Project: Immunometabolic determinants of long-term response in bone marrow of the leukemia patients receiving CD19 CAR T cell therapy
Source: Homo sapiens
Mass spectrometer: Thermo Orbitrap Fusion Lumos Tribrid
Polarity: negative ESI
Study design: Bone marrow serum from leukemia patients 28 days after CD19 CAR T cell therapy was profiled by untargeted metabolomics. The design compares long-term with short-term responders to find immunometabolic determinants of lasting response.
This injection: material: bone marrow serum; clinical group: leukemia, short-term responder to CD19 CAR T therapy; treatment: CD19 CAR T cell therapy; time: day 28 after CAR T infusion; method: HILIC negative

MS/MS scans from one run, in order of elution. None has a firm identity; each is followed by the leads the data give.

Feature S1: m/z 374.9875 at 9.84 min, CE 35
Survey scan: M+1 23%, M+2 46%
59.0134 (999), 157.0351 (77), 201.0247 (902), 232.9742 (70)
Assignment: Low-mass fragments fit 59.0134 C2H3O2-. Ranked ion formulas (unconfirmed): C9H11O14S- (score 0.27, explains 70%).

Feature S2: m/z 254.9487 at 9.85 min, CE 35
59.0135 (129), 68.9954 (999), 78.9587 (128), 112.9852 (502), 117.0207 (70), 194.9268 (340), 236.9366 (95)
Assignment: Likely inorganic or metal-containing ion. Confidence 0.80. The spectrum may be mixed.

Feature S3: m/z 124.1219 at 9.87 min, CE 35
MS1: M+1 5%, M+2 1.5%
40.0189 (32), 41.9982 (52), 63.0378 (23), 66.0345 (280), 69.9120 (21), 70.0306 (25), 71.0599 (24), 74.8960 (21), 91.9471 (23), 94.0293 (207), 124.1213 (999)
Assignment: No confident match or formula.
